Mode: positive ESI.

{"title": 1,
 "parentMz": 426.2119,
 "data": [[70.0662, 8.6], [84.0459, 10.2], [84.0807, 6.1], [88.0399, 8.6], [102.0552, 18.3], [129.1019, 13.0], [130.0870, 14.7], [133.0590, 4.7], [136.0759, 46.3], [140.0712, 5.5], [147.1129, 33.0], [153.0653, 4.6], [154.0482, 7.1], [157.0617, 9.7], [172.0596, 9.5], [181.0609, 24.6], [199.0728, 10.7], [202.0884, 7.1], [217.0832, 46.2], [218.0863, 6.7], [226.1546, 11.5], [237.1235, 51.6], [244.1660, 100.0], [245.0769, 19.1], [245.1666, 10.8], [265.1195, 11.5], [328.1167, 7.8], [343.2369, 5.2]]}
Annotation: Low-mass fragments fit 147.1129 C6H15N2O2+, 136.0759 C8H10NO+, 130.0870 C6H12NO2+, 102.0552 C4H8NO2+, 88.0399 C3H6NO2+. Commonly read as 136.0759 (tyrosine immonium), though other structures fit. Retention time: 2.5 min.

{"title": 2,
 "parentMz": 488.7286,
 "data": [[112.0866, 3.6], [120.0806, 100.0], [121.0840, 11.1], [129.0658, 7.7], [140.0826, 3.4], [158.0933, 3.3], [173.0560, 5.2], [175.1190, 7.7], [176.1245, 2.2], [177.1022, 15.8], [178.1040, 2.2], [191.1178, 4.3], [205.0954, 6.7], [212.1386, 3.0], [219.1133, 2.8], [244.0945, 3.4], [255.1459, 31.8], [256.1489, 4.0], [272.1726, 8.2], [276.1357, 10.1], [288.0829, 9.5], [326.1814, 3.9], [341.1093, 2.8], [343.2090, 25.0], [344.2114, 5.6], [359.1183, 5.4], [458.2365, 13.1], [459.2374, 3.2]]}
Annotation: Low-mass fragments fit 173.0560 C6H9N2O4+, 129.0658 C5H9N2O2+. Retention time: 2.5 min.

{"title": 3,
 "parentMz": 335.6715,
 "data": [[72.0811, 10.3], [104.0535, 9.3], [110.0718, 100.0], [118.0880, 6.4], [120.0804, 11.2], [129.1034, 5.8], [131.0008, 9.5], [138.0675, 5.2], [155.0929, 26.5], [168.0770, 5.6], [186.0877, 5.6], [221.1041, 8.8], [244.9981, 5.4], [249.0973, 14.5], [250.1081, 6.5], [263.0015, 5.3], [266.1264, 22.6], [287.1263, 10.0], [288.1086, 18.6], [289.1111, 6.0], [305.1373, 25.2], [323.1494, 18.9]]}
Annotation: Low-mass fragments fit 110.0718 C5H8N3+, 72.0811 C4H10N+. Commonly read as 110.0718 (histidine immonium), though other structures fit. Retention time: 2.6 min.

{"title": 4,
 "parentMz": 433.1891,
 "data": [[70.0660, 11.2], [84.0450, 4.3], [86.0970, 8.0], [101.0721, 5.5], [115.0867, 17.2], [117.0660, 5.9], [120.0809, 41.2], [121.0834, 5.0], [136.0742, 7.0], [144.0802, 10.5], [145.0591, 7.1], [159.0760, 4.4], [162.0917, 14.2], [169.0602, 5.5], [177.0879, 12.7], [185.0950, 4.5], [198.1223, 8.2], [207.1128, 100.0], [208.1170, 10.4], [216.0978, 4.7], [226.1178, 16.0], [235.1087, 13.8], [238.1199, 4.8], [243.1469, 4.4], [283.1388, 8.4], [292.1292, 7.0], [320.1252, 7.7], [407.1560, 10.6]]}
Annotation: Low-mass fragments fit 117.0660 C4H9N2O2+, 115.0867 C5H11N2O+, 86.0970 C5H12N+. Retention time: 2.6 min.

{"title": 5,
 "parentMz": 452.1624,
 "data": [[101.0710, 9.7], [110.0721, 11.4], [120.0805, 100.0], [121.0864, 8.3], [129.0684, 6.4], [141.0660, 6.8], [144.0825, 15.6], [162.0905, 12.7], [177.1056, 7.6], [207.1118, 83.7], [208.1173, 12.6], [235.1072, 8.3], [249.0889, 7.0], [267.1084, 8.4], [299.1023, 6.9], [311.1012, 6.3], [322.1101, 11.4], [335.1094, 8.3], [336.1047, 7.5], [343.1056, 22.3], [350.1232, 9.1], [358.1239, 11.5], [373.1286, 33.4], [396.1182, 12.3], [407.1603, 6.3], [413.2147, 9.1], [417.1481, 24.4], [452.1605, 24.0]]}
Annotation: Low-mass fragments fit 141.0660 C6H9N2O2+, 101.0710 C4H9N2O+. Retention time: 2.6 min.

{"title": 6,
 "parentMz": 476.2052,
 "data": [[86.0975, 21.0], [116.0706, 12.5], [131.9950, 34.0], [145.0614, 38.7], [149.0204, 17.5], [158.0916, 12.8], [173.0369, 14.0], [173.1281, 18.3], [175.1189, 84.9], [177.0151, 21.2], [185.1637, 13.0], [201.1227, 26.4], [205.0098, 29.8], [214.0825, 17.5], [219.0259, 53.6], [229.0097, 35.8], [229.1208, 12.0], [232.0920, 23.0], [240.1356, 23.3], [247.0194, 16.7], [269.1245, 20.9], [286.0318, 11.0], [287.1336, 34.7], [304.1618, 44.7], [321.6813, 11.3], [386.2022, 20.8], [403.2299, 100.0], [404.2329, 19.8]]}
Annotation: Low-mass fragments fit 145.0614 C5H9N2O3+, 116.0706 C5H10NO2+. Retention time: 2.7 min.

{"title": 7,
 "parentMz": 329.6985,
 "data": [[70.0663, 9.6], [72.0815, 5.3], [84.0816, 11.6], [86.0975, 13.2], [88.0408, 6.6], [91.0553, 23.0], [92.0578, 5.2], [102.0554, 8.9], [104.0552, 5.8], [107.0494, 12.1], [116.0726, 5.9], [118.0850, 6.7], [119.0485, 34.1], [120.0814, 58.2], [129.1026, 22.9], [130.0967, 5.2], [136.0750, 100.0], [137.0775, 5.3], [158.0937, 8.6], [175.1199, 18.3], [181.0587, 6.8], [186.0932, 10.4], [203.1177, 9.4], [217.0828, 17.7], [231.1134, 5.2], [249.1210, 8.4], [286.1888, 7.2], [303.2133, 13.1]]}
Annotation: Low-mass fragments fit 129.1026 C6H13N2O+, 107.0494 C7H7O+, 102.0554 C4H8NO2+. Retention time: 2.7 min.

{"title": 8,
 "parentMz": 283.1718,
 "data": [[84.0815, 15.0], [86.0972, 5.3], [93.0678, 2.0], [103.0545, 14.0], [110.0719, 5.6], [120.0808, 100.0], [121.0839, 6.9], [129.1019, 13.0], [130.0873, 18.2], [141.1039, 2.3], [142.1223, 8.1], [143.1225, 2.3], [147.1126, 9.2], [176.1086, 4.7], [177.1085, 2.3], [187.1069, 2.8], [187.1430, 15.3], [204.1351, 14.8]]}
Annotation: No annotation. Retention time: 2.7 min.

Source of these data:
Species: Mus musculus
Acquired on: impact
Method: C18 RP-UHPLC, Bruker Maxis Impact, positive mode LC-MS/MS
